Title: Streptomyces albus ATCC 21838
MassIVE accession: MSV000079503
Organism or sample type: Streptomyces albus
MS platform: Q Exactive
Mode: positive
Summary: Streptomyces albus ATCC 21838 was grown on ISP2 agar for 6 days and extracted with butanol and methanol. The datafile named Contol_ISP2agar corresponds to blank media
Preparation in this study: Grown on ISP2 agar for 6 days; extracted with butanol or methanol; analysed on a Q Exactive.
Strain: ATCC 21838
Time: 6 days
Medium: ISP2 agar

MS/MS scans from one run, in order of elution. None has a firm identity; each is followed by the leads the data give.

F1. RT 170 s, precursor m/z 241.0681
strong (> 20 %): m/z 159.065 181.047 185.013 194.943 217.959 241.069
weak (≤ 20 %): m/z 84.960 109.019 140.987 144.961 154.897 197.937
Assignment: Mass differences fit C2H4O2 to 181.047. [M+Na]+ of C9H14O6; best candidate, uncertain: triacetin, CC(=O)OCC(COC(C)=O)OC(C)=O. Another ion of the same compound would help confirm this. Confidence 0.53.

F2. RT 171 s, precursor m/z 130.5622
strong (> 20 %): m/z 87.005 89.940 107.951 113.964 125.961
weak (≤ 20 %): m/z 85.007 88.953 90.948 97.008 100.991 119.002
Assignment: Likely inorganic or metal-containing ion. Confidence 0.65.

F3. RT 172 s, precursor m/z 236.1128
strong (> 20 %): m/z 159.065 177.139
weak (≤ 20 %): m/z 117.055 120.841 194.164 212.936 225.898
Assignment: [M+NH4]+ of C9H14O6; best candidate, uncertain: triacetin, CC(=O)OCC(COC(C)=O)OC(C)=O. Confidence 0.56.
Candidates for C9H14O6 [M+NH4]+, with the chance of each: triacetin, CC(=O)OCC(COC(C)=O)OC(C)=O: 56%; other: 44%

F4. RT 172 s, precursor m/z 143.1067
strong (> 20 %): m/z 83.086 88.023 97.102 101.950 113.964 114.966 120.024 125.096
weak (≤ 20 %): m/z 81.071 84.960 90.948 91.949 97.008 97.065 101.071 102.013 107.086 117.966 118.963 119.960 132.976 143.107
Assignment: Mass differences fit H2O to 125.096, CH2O2 to 97.102, C2H6O to 97.065, C2H4O2 to 83.086. Ion C8H15O2+, likely [M+H]+ of C8H14O2; structure open. Much of the strong signal is not assigned to this ion.

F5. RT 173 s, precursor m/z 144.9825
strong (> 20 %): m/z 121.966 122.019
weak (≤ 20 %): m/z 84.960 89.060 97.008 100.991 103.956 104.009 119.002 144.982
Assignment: Likely inorganic or metal-containing ion. Confidence 0.80.

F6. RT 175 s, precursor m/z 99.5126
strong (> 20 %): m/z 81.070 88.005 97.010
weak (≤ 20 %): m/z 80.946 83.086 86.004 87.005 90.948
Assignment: Formula: undetermined. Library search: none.

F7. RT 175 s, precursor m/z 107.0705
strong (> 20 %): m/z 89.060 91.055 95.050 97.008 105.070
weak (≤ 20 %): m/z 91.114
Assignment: Mass differences fit H2O to 89.060. Ion C4H11O3+, likely [M+H]+ of C4H10O3; structure open.

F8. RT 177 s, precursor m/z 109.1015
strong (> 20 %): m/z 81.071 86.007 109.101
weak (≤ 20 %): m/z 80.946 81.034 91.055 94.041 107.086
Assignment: Mass differences fit C2H4 to 81.071. Ion formula probably C8H13+. This scan alone may not settle the call.

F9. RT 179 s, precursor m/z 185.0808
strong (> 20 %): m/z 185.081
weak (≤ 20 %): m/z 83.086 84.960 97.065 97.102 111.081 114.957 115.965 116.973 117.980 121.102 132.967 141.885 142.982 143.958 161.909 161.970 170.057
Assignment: Mass differences fit C2H2O3 to 111.081. Ion C9H13O4+, likely [M+H]+ of C9H12O4; structure open.

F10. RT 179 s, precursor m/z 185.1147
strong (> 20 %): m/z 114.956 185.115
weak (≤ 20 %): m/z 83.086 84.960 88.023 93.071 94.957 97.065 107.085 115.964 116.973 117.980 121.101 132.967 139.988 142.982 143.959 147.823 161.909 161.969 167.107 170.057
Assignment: Likely inorganic or metal-containing ion. Confidence 0.80.

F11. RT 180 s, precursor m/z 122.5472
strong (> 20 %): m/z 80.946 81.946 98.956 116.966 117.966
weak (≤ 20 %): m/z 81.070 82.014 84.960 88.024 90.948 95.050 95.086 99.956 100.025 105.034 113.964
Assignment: Formula: undetermined. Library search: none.

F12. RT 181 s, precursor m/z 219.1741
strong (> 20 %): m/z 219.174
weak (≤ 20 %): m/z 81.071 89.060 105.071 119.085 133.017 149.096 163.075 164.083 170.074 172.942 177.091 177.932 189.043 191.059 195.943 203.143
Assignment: Ion formula probably C15H23O+. The call may need more than this one scan.

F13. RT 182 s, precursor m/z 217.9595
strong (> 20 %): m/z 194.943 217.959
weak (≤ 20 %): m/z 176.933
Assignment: Likely inorganic or metal-containing ion. Confidence 0.80.

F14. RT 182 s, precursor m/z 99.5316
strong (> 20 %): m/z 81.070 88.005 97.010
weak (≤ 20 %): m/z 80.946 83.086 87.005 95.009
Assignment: Formula: undetermined. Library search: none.

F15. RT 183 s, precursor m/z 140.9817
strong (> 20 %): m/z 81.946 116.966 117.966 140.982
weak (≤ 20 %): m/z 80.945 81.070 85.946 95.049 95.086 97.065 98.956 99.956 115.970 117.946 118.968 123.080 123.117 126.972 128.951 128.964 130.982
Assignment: Likely inorganic or metal-containing ion. Confidence 0.80.

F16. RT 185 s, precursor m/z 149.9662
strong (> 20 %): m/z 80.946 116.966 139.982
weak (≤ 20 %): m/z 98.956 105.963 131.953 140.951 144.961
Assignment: Likely inorganic or metal-containing ion. Confidence 0.80.

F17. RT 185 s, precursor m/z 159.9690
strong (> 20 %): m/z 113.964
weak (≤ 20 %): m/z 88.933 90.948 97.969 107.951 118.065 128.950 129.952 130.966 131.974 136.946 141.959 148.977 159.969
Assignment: Likely inorganic or metal-containing ion. Confidence 0.80.

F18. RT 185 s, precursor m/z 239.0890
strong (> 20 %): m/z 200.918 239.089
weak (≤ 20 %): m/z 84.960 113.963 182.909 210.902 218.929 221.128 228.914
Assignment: Likely inorganic or metal-containing ion. Confidence 0.80.

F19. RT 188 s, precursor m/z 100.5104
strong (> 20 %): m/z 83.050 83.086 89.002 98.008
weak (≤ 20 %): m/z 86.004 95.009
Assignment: Formula: undetermined. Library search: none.

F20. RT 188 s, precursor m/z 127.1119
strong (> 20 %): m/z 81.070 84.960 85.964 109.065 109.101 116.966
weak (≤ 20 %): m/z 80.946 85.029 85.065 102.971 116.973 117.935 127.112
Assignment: Mass differences fit H2O to 109.101, C3H6 to 85.065, C2H6O to 81.070. Ion formula C8H15O+; adduct and structure open. Much of the strong signal is not assigned to this ion.

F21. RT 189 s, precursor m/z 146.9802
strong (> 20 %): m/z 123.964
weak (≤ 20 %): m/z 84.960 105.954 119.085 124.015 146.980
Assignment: Likely inorganic or metal-containing ion. Confidence 0.80.

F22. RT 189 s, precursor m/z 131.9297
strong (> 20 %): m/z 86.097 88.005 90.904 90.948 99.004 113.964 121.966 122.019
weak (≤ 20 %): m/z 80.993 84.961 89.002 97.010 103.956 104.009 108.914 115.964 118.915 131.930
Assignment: Likely iron adduct ion: FeC2H3NCl+. Confidence 0.97.
